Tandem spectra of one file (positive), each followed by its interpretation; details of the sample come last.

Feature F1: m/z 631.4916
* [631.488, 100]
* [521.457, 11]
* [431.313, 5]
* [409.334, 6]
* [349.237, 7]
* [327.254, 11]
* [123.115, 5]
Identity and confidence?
Tentative composition C37H68NaO6+. Observed at 12.4 min.
Assigned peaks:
  327.254: C19H35O4+
  409.334: C25H45O4+
  431.313: C25H44NaO4+
  631.488: precursor

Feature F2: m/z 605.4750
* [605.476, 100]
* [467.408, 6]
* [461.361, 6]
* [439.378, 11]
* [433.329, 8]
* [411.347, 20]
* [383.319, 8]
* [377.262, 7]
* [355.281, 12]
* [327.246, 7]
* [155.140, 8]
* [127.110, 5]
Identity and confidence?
Likely formula C35H66O6 ([M+Na]+, ion C35H66NaO6+). Observed at 12.3 min.
Assigned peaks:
  127.110: C8H15O+
  327.246: C17H36NaO4+
  377.262: C21H38NaO4+
  433.329: C25H46NaO4+
  461.361: C27H50NaO4+
  605.476: precursor

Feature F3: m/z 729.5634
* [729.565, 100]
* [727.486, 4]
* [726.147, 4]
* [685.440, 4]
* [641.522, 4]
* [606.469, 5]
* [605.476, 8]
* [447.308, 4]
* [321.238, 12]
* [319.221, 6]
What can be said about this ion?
Tentative composition C43H78NaO7+. Observed at 12.3 min.
Assigned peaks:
  319.221: C18H32NaO3+
  321.238: C18H34NaO3+
  729.565: precursor

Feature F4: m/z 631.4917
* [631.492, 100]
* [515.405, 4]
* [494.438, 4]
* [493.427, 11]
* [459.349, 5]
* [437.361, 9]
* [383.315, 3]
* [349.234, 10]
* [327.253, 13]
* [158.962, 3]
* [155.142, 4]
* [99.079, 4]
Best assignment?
Tentative composition C37H68NaO6+. Observed at 12.4 min.
Assigned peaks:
  99.079: C6H11O+
  155.142: C10H19O+
  493.427: C31H57O4+
  515.405: C31H56NaO4+
  631.492: precursor

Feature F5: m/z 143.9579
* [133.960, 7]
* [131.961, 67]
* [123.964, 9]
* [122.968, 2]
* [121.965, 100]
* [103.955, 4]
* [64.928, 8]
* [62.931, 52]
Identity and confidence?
Likely inorganic or metal-containing ion. Observed at 12.3 min.

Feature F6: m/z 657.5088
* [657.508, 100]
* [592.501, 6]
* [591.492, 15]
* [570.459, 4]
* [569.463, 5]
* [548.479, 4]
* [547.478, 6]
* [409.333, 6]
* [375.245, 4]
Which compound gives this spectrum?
Likely formula C39H70O6 ([M+Na]+, ion C39H70NaO6+). Likely class: Glycerolipids. A better scan would help confirm this. Observed at 12.5 min.
Assigned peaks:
  375.245: C21H36NaO4+
  409.333: C25H45O4+
  547.478: C37H64NaO+
  657.508: precursor

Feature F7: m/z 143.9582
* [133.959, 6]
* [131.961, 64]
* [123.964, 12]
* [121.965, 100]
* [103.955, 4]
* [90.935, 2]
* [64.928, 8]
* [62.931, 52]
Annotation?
Likely inorganic or metal-containing ion. Observed at 12.3 min.

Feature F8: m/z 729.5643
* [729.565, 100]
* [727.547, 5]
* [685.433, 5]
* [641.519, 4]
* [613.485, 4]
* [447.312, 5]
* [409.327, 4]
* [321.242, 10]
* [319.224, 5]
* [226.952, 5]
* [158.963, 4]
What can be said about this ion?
Tentative composition C43H78NaO7+. Observed at 12.3 min.
Assigned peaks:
  447.312: C27H43O5+
  613.485: C37H66NaO5+
  729.565: precursor

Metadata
Source given for the study: food metagenome
Acquired on: maXis
Study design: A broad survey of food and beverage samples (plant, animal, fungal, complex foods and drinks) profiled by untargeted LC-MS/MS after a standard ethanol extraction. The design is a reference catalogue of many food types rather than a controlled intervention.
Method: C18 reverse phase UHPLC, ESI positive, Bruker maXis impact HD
Food category: food_source_complex
Material: White_potato_from_fresh_mashed_made_with_milk
Extract: ethanol-water (19:1)
Setting: solid material, frozen
Title: GFOP - Food - Beverage - Data set 1
Accession: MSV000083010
